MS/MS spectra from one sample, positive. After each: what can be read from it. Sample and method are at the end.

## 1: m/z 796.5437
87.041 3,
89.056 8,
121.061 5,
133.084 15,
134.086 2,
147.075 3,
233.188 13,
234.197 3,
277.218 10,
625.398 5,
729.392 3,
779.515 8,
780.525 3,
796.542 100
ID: Mass differences fit NH3 to 779.515. Ion formula C40H78NO14+; adduct and structure open. This scan alone may not settle the call. RT 728 s.

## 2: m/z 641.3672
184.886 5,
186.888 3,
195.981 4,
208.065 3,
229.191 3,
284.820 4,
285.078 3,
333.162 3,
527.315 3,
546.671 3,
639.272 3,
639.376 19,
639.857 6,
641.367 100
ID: Ion formula C32H58KO10+; adduct and structure open. This ion alone may not settle the call. RT 727 s.

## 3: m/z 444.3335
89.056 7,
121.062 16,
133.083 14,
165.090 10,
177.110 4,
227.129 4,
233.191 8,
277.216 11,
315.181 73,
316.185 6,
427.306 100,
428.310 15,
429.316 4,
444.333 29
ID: Mass differences fit NH3 to 427.306. Likely CC(C)(C)CC(C)(C)c1ccc(OCCOCCOCCOCCOCCO)cc1 (C24H42O6, [M+NH4]+). Class: Benzene and substituted derivatives. RT 728 s.
Possible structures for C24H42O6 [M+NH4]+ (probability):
CC(C)(C)CC(C)(C)c1ccc(OCCOCCOCCOCCOCCO)cc1: 75%
CCCCCC(C)(C)c1ccc(OCCOCCOCCOCCOCCO)cc1: 5%
other: 20%

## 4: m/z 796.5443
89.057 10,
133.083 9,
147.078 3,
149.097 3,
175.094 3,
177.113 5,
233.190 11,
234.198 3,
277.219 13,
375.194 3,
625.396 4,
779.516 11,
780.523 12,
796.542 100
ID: Mass differences fit NH3 to 779.516. Tentative composition C40H78NO14+. RT 727 s.

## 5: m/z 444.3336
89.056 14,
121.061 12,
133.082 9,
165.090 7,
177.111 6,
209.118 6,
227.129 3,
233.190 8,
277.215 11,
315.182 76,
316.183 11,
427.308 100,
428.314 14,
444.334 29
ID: Mass differences fit NH3 to 427.308. Likely CC(C)(C)CC(C)(C)c1ccc(OCCOCCOCCOCCOCCO)cc1 (C24H42O6, [M+NH4]+). Class: Benzene and substituted derivatives. RT 727 s.
Possible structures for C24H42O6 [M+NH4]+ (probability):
CC(C)(C)CC(C)(C)c1ccc(OCCOCCOCCOCCOCCO)cc1: 74%
CCCCCC(C)(C)c1ccc(OCCOCCOCCOCCOCCO)cc1: 5%
other: 21%

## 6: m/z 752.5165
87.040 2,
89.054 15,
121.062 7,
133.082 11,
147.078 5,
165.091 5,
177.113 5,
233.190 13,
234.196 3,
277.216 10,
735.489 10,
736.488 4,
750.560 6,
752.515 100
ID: Mass differences fit NH3 to 735.489. Tentative composition C38H74NO13+. RT 727 s.

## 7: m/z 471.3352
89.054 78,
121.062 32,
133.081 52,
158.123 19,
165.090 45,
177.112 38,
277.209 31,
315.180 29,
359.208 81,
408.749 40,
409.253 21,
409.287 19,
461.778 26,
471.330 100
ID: Tentative composition C26H47O7+. This scan alone may not settle the call. Some main peaks are unassigned, so the spectrum may be mixed. RT 726 s.

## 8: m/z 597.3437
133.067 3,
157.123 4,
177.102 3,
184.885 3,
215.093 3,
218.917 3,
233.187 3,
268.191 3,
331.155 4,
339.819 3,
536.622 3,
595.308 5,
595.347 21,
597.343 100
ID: Tentative composition C30H54KO9+. This ion alone may not settle the call. RT 727 s.

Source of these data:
Sample origin: Citrus sinensis
Acquired on: maXis 4G
This injection: material: leaf; extract: ethanol (100%)
Title: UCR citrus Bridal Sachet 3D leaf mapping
Tags: citrus, orange, HLB, greening, leaf
